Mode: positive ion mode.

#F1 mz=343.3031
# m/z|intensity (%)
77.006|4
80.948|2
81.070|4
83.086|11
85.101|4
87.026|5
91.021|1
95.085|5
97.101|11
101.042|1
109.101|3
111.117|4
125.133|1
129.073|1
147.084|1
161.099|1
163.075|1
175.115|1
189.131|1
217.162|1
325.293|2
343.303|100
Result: Neutral losses: H2O to 325.293. Formula candidates: C21H43OS+ 0.59. Top candidate: [M+H]+ of C21H42OS. Assuming C21H43OS+: peaks explained: 325.293 C21H41S+, 217.162 C12H25OS+, 189.131 C10H21OS+, 175.115 C9H19OS+, 161.099 C8H17OS+, 147.084 C7H15OS+, 129.073 C7H13S+, 125.133 C9H17+, 111.117 C8H15+, 109.101 C8H13+, 101.042 C5H9S+, 97.101 C7H13+, 95.085 C7H11+, 91.021 C3H7OS+, 87.026 C4H7S+, 85.101 C6H13+, 83.086 C6H11+, 81.070 C6H9+, 77.006 C2H5OS+. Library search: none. It comes off at 427 s.

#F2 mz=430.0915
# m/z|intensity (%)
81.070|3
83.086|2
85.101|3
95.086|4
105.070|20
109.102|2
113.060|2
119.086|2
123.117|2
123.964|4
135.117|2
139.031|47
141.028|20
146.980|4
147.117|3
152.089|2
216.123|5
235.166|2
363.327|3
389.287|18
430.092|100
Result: Low-mass fragments fit 147.117 C11H15+, 123.117 C9H15+, 119.086 C9H11+, 105.070 C8H9+, 95.086 C7H11+, 85.101 C6H13+, 81.070 C6H9+. No confident formula. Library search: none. It comes off at 427 s.

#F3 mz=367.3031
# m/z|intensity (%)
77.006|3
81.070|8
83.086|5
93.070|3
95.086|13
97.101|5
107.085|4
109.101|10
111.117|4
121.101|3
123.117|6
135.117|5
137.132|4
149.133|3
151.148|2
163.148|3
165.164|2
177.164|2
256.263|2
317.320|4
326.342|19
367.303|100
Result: Low-mass fragments fit 165.164 C12H21+, 163.148 C12H19+, 151.148 C11H19+, 149.133 C11H17+, 137.132 C10H17+, 135.117 C10H15+, 123.117 C9H15+, 121.101 C9H13+, 111.117 C8H15+, 109.101 C8H13+, 107.085 C8H11+, 97.101 C7H13+, 95.086 C7H11+, 93.070 C7H9+, 83.086 C6H11+, 81.070 C6H9+. No confident formula. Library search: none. It comes off at 429 s.

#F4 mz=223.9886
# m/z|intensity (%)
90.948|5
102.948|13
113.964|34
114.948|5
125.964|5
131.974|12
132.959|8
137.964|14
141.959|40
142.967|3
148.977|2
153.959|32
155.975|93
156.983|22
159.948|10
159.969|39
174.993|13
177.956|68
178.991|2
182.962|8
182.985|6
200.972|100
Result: Likely inorganic or metal-containing ion. Estimated probability 0.80. It comes off at 430 s.

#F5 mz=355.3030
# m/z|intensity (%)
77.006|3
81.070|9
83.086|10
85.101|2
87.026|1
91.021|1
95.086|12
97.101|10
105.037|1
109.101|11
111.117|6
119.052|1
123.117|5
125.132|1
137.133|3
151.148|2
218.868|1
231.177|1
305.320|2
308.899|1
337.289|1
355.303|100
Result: Formula candidates: C22H43OS+ 0.56. Assuming C22H43OS+: fragments: 305.320 C22H41+, 231.177 C13H27OS+, 151.148 C11H19+, 137.133 C10H17+, 125.132 C9H17+, 123.117 C9H15+, 119.052 C5H11OS+, 111.117 C8H15+, 109.101 C8H13+, 105.037 C4H9OS+, 97.101 C7H13+, 95.086 C7H11+, 91.021 C3H7OS+, 87.026 C4H7S+, 85.101 C6H13+, 83.086 C6H11+, 81.070 C6H9+, 77.006 C2H5OS+. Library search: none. It comes off at 431 s.

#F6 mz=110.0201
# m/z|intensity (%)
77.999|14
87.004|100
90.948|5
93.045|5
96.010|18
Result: Probably not a sample metabolite as such: magnesium adduct ion, MgC2H4N3O+. This scan alone may not settle the call. Estimated probability 0.90. It comes off at 437 s.

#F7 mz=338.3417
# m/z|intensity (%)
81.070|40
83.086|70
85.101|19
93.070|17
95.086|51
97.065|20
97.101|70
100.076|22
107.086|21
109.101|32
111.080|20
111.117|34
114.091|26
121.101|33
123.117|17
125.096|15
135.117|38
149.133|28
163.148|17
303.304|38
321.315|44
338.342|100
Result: C22H44NO+; most likely C22H43NO as [M+H]+. No structure assigned. Class: Fatty Acyls. Estimated probability 0.98. It comes off at 438 s.
Annotated peaks: m/z 81.070 C6H9+ | m/z 83.086 C6H11+ | m/z 85.101 C6H13+ | m/z 93.070 C7H9+ | m/z 95.086 C7H11+ | m/z 97.065 C6H9O+ | m/z 97.101 C7H13+ | m/z 100.076 C5H10NO+ | m/z 107.086 C8H11+ | m/z 109.101 C8H13+ | m/z 111.080 C7H11O+ | m/z 111.117 C8H15+ | m/z 114.091 C6H12NO+ | m/z 121.101 C9H13+ | m/z 123.117 C9H15+ | m/z 125.096 C8H13O+ | m/z 135.117 C10H15+ | m/z 149.133 C11H17+ | m/z 163.148 C12H19+ | m/z 303.304 C22H39+ | m/z 321.315 C22H41O+ | m/z 338.342 C22H44NO+ (precursor)

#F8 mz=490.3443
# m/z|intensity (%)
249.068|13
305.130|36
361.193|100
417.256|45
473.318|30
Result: Ion formula probably C29H49NO3P+. Estimated probability 0.78. It comes off at 439 s.
Candidates for C29H45O3P [M+NH4]+, with the chance of each: bis(2,4-ditert-butylphenyl) methyl phosphite, COP(Oc1ccc(C(C)(C)C)cc1C(C)(C)C)Oc1ccc(C(C)(C)C)cc1C(C)(C)C: 0.30 | CC(C)(C)c1ccc(OP(C)(=O)Oc2ccc(C(C)(C)C)cc2C(C)(C)C)c(C(C)(C)C)c1: 0.11 | other: 0.59
Annotated peaks: m/z 249.068 C13H14O3P+ | m/z 305.130 C17H22O3P+ | m/z 361.193 C21H30O3P+ | m/z 417.256 C25H38O3P+ | m/z 473.318 C29H46O3P+

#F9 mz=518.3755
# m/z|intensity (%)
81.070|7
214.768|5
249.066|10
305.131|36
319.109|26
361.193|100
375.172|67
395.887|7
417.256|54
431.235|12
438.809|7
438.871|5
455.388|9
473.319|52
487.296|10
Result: Neutral losses: C2H7N to 473.319. Low-mass fragments fit 81.070 C6H9+. No confident formula. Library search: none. It comes off at 441 s.

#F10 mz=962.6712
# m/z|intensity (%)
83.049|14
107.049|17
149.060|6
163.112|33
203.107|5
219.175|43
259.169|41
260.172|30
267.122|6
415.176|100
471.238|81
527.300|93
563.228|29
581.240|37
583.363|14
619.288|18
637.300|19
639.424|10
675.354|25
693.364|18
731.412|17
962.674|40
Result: Low-mass fragments fit 163.112 C11H15O+, 107.049 C7H7O+, 83.049 C5H7O+. No confident formula. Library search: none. It comes off at 450 s.

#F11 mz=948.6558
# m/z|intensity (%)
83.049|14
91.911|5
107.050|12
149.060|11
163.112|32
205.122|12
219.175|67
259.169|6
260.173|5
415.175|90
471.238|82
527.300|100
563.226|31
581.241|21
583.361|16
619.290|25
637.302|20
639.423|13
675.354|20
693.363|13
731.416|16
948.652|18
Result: Low-mass fragments fit 163.112 C11H15O+, 107.050 C7H7O+, 83.049 C5H7O+. No confident formula. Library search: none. It comes off at 450 s.

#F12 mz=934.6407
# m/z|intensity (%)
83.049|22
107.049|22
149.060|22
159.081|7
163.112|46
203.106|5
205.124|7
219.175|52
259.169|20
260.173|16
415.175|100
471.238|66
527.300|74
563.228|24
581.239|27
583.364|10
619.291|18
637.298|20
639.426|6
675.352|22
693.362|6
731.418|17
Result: [M+NH4]+ of C56H84O10, probably CC(C)(C)c1cc(CCC(=O)OCC(CO)(COC(=O)CCc2cc(C(C)(C)C)c(O)c(C(C)(C)C)c2)COC(=O)CCc2cc(C(C)(C)C)c(O)c(C(C)(C)C)c2)cc(C(C)(C)C)c1O. Estimated probability 0.74. It comes off at 451 s.
Candidates for C56H84O10 [M+NH4]+, with the chance of each: CC(C)(C)c1cc(CCC(=O)OCC(CO)(COC(=O)CCc2cc(C(C)(C)C)c(O)c(C(C)(C)C)c2)COC(=O)CCc2cc(C(C)(C)C)c(O)c(C(C)(C)C)c2)cc(C(C)(C)C)c1O: 0.74 | other: 0.26
Annotated peaks: m/z 83.049 C5H7O+ | m/z 107.049 C7H7O+ hydroxybenzyl | m/z 149.060 C9H9O2+ | m/z 159.081 C11H11O+ | m/z 163.112 C11H15O+ | m/z 203.106 C13H15O2+ | m/z 219.175 C15H23O+ | m/z 259.169 C17H23O2+ | m/z 415.175 C23H27O7+ | m/z 471.238 C27H35O7+ | m/z 527.300 C31H43O7+ | m/z 581.239 C32H37O10+ | m/z 583.364 C35H51O7+ | m/z 637.298 C36H45O10+ | m/z 639.426 C39H59O7+ | m/z 693.362 C40H53O10+

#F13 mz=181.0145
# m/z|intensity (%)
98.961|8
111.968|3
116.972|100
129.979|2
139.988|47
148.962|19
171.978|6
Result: Likely inorganic or metal-containing ion. Estimated probability 0.80. It comes off at 460 s.

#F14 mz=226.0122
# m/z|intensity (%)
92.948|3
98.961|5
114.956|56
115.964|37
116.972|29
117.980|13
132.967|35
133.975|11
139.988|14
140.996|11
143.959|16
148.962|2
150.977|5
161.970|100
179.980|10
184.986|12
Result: Likely inorganic or metal-containing ion. Estimated probability 0.80. It comes off at 461 s.

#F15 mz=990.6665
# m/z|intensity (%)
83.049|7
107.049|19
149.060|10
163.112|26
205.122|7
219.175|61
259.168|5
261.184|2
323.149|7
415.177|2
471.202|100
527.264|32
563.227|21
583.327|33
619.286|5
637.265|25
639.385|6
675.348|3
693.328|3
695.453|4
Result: Low-mass fragments fit 163.112 C11H15O+, 107.049 C7H7O+, 83.049 C5H7O+. No confident formula. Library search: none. It comes off at 462 s.

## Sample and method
Species: Homo sapiens
Mass spectrometer: Q Exactive
Preparation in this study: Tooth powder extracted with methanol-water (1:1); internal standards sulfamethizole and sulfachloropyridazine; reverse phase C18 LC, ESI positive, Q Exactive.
Material: tooth powder
Clinical group: no disease reported
Method: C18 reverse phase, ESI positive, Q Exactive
Extract: methanol-water (1:1)
Study: phase2 1000 teeth
